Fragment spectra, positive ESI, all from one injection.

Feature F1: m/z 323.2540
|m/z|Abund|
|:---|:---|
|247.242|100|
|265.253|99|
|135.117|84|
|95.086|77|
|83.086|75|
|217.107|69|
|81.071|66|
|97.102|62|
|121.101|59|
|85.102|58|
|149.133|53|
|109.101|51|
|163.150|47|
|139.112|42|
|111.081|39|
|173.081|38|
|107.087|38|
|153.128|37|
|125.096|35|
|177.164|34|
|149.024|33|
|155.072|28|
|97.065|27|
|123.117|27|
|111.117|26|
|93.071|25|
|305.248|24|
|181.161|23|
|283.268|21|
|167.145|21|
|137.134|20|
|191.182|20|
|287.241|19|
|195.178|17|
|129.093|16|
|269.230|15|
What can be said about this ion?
Fragments with one fitting formula: 149.133 C11H17+, 123.117 C9H15+, 121.101 C9H13+, 111.117 C8H15+, 109.101 C8H13+, 107.087 C8H11+, 97.102 C7H13+, 95.086 C7H11+, 93.071 C7H9+, 85.102 C6H13+, 83.086 C6H11+, 81.071 C6H9+. No formula scored well. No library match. RT 6.8 min.

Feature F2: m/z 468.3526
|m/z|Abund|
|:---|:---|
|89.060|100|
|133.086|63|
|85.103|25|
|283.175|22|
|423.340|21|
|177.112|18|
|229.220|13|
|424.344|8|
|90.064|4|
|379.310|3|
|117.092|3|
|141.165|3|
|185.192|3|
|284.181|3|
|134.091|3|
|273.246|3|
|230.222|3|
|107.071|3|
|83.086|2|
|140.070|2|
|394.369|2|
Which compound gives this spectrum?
Tentative composition C23H50NO8+. The call may need more than this one scan. Confidence 0.60. RT 6.8 min.
Peak assignments: 283.175: C12H27O7+; 177.112: C8H17O4+; 133.086: C6H13O3+; 89.060: C4H9O2+; 85.103: C6H13+

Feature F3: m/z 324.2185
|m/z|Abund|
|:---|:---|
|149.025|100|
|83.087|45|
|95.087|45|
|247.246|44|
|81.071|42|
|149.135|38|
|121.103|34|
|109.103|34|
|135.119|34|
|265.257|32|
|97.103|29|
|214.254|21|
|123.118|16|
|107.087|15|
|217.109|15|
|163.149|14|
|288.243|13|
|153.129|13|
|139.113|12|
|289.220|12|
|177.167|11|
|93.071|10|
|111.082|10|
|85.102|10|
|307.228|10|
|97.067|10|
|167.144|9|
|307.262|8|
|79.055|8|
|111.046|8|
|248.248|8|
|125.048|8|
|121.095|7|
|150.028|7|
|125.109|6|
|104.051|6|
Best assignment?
Tentative composition C18H30NO4+. RT 6.7 min.

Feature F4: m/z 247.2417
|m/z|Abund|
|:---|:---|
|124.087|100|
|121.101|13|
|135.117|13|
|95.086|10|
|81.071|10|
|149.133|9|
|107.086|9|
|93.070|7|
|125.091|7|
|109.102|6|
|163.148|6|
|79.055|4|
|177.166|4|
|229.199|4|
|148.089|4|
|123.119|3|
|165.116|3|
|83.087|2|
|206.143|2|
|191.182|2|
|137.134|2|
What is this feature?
The ion is C18H31+. Some main peaks are unassigned, so the spectrum may be mixed. RT 6.9 min.

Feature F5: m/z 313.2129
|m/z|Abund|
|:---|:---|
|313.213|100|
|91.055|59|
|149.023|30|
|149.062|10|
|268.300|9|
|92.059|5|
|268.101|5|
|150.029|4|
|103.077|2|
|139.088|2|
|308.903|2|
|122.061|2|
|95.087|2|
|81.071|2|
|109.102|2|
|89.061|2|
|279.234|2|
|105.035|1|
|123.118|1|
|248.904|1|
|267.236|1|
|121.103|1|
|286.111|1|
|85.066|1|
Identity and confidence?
Tentative composition C19H30NaO2+. This ion alone may not settle the call. Confidence 0.88. RT 6.7 min.
Peak assignments: 313.213: C19H30NaO2+ precursor; 91.055: C7H7+

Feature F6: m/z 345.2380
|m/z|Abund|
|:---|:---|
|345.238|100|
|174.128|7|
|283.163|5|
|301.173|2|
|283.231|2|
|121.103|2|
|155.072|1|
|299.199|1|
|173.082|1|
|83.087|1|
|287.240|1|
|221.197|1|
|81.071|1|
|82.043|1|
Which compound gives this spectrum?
Precursor loses C2H6O to 299.199. Fragments with one fitting formula: 155.072 C8H11O3+, 121.103 C9H13+, 83.087 C6H11+, 81.071 C6H9+. No formula scored well. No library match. RT 6.9 min.

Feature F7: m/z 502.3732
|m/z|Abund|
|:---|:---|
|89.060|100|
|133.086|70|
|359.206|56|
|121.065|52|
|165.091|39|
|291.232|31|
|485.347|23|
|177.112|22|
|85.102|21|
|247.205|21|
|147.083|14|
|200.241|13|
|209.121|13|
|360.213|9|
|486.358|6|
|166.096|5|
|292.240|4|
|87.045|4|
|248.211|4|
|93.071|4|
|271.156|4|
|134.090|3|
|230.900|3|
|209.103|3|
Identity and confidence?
Tentatively CCCCCCCCCc1ccc(OCCOCCOCCOCCOCCOCCO)cc1 or a related isomer (C27H48O7, [M+NH4]+). Likely class: Benzene and substituted derivatives. Confidence 0.51. RT 6.7 min.
Peak assignments: 485.347: C27H49O7+; 359.206: C18H31O7+; 247.205: C17H27O+; 209.121: C15H15N+•; 165.091: C10H13O2+; 121.065: C8H9O+; 87.045: C4H7O2+; 85.102: C6H13+
Candidates for C27H48O7 [M+NH4]+, with the chance of each: CCCCCCC(C)(C)c1ccc(OCCOCCOCCOCCOCCOCCO)cc1 0.21; CCCCCCCCCc1ccc(OCCOCCOCCOCCOCCOCCO)cc1 0.14; none of these 0.65

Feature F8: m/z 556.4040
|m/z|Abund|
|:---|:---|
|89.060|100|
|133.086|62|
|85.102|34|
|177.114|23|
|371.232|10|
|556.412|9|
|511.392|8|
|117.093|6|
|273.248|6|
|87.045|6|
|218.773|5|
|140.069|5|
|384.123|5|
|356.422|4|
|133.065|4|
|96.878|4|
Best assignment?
Tentative composition C27H58NO10+. A better scan would help confirm this. Confidence 0.69. RT 6.7 min.
Peak assignments: 556.412: C27H58NO10+ precursor; 371.232: C16H35O9+; 177.114: C11H15NO+•; 133.086: C6H13O3+; 89.060: C4H9O2+; 87.045: C4H7O2+; 85.102: C6H13+

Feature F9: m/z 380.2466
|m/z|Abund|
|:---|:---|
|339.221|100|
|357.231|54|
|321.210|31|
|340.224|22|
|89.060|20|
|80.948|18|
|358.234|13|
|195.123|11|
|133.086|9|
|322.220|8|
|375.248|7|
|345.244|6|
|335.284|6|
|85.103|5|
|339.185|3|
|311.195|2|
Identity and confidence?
Fragments with one fitting formula: 89.060 C4H9O2+, 85.103 C6H13+. No formula scored well. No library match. RT 6.8 min.

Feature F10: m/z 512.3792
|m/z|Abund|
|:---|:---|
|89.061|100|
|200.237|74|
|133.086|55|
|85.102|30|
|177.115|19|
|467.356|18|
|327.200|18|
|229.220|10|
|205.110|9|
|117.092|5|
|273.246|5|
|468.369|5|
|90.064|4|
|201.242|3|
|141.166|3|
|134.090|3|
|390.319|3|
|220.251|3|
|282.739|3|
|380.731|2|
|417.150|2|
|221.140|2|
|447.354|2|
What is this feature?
Fragments with one fitting formula: 117.092 C6H13O2+, 89.061 C4H9O2+, 85.102 C6H13+. No formula scored well. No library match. RT 6.7 min.

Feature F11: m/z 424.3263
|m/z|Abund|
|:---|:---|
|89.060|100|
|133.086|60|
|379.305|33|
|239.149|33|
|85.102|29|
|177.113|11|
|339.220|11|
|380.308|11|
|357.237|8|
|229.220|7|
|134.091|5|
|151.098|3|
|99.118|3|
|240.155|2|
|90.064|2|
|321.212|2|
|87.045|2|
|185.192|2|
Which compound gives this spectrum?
Tentative composition C21H46NO7+. Confidence 0.58. RT 6.8 min.
Peak assignments: 379.305: C20H43O6+; 239.149: C10H23O6+; 177.113: C8H17O4+; 133.086: C6H13O3+; 89.060: C4H9O2+; 85.102: C6H13+
Candidates for C21H42O7 [M+NH4]+, with the chance of each: CCCCCCCCCCOCCOCCOCCOCCOCCOC=O (in silico) 0.13; none of these 0.87

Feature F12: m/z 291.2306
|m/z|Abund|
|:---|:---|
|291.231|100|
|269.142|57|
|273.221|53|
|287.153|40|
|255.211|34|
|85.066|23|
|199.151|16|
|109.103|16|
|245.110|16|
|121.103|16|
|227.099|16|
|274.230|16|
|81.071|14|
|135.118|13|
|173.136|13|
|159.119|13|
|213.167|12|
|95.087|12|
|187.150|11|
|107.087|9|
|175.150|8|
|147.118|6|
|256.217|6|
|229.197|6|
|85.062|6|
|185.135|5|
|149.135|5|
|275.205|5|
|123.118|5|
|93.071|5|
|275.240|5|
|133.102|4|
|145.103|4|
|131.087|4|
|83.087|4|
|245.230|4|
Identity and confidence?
Likely formula C19H30O2 ([M+H]+, ion C19H31O2+). Confidence 0.73. RT 6.8 min.
Peak assignments: 291.231: C19H31O2+ precursor; 274.230: C19H30O+•; 273.221: C19H29O+; 255.211: C19H27+; 229.197: C17H25+; 187.150: C14H19+; 175.150: C13H19+; 147.118: C11H15+; 145.103: C11H13+; 135.118: C10H15+; 133.102: C10H13+; 131.087: C10H11+; 123.118: C9H15+; 121.103: C9H13+; 109.103: C8H13+; 107.087: C8H11+; 95.087: C7H11+; 93.071: C7H9+; 85.066: C5H9O+; 83.087: C6H11+; 81.071: C6H9+
Candidates for C19H30O2 [M+H]+, with the chance of each: androst-5-en-3beta,17beta-diol, CC12CCC(O)CC1=CCC1C2CCC2(C)C(O)CCC12 0.12; 3-Hydroxyandrostan-16-one, CC12CCC3C(CCC4CC(O)CCC43C)C1CC(=O)C2 0.04; none of these 0.84

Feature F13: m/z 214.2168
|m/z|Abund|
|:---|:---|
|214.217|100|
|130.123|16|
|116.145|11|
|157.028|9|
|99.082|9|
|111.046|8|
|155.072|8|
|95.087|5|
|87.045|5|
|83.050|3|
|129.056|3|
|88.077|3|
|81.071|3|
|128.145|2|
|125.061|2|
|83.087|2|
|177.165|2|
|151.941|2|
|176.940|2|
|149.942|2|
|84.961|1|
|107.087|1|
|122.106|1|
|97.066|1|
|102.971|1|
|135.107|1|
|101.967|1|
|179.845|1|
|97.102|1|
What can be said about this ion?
Tentative composition C13H28NO+. A better scan would help confirm this. Confidence 0.89. RT 6.9 min.
Peak assignments: 214.217: C13H28NO+ precursor; 130.123: C7H16NO+; 128.145: C8H18N+; 116.145: C7H18N+; 107.087: C8H11+; 99.082: C6H11O+; 97.102: C7H13+; 97.066: C6H9O+; 95.087: C7H11+; 88.077: C4H10NO+; 83.087: C6H11+; 83.050: C5H7O+; 81.071: C6H9+

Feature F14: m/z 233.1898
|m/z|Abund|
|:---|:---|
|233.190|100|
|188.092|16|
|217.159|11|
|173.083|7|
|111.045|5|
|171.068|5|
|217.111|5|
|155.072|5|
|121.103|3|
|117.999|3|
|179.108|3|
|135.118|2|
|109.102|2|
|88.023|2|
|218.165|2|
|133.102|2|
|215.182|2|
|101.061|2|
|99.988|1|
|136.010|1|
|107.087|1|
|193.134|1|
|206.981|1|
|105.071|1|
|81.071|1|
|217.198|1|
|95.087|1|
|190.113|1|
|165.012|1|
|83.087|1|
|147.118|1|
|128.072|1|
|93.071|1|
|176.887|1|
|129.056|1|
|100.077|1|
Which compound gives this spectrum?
Tentative composition C16H25O+. A better scan would help confirm this. RT 6.8 min.

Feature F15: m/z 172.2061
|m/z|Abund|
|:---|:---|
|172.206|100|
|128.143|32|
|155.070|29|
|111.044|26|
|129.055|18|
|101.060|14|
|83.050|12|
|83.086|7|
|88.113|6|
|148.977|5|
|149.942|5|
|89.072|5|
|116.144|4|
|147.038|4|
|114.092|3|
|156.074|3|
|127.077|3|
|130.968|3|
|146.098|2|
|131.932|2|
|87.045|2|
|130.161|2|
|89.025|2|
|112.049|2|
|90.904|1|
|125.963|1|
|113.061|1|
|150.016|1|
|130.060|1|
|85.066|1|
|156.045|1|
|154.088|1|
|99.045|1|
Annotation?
Tentative composition C11H26N+. The call may need more than this one scan. RT 6.7 min.

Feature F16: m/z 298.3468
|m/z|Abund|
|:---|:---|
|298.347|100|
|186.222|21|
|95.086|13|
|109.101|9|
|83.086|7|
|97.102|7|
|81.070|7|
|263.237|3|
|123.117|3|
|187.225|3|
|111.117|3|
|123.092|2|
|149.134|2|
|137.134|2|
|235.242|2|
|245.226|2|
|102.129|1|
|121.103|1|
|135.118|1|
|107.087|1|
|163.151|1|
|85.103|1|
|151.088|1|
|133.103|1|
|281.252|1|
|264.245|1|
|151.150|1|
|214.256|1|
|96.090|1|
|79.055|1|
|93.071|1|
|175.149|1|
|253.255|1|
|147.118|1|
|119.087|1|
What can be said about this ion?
The ion is C20H44N+. A better scan would help confirm this. RT 6.9 min.

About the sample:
Source: Homo sapiens
Mass spectrometer: Q Exactive
Preparation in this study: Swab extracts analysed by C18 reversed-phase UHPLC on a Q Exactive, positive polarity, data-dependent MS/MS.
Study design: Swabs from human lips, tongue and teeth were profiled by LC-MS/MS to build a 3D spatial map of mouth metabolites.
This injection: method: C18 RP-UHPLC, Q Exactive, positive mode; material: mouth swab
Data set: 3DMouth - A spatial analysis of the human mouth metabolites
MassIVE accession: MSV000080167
